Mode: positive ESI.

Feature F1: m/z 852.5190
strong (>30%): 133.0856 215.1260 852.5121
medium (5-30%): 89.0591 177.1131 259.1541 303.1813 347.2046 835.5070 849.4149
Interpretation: Low-mass fragments fit 133.0856 C6H13O3+, 89.0591 C4H9O2+. Often a marker: 133.0856 (polyethylene glycol unit), 89.0591 (polyethylene glycol unit); isomers are possible. No formula scored well. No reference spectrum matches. Retention time: 3.8 min.

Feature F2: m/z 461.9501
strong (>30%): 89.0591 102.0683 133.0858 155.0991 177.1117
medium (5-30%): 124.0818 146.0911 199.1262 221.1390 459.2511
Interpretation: Low-mass fragments fit 133.0858 C6H13O3+, 89.0591 C4H9O2+. Often a marker: 133.0858 (polyethylene glycol unit), 89.0591 (polyethylene glycol unit); isomers are possible. No formula scored well. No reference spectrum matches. Retention time: 3.6 min.

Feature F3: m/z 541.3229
strong (>30%): 215.1274 [C11H19O4+] 523.3112 [C25H47O11+ (loss of H2O)]
medium (5-30%): 89.0597 [C4H9O2+] 197.1187 216.1293 259.1550 303.1775 479.2020 524.3110 538.3484
Interpretation: Ion formula probably C25H49O12+. A better scan would help confirm this. Confidence 0.69. Retention time: 3.7 min.
Ranked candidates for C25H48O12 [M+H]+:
O=C(O)CCCCCCCC(=O)OCCOCCOCCOCCOCCOCCOCCOCCO (in silico) 11%
other 89%

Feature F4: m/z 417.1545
strong (>30%): 181.0494 [C9H9O4+] 191.0703 [C11H11O3+] 415.2298 417.1548 [C22H25O8+ (precursor)]
medium (5-30%): 148.0486 163.0761 167.0694 [C9H11O3+] 192.0758 233.0808 [C13H13O4+] 385.1371
Interpretation: Ion formula probably C22H25O8+. Confidence 0.83. Retention time: 3.7 min.

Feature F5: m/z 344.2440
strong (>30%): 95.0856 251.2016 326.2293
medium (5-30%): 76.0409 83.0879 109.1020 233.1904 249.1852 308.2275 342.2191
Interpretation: Ion formula probably C18H34NO5+. Retention time: 3.7 min.

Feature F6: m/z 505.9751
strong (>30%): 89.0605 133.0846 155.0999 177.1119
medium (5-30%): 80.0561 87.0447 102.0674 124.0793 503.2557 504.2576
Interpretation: No formula scored well. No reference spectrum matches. Retention time: 3.7 min.

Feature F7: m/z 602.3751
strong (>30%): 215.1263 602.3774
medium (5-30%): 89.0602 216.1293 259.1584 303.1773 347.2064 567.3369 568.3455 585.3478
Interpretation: Precursor loses NH3 to 585.3478, H2O + NH3 to 567.3369. Low-mass fragments fit 89.0602 C4H9O2+. Often a marker: 89.0602 (polyethylene glycol unit); isomers are possible. No formula scored well. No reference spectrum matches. Retention time: 3.7 min.

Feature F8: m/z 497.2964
strong (>30%): 89.0588 [C4H9O2+] 133.0856 [C6H13O3+] 215.1280 [C11H19O4+] 479.2833 [C23H43O10+ (loss of H2O)]
medium (5-30%): 102.0665 155.0990 177.1127 188.1005 199.1268 216.1324
Interpretation: Ion formula probably C23H45O11+. A better scan would help confirm this. Confidence 0.71. Retention time: 3.6 min.
Ranked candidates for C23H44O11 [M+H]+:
C#CCOCCOCCOCCOCCOCCOCCOCCOCCOCCOCCO 13%
other 87%
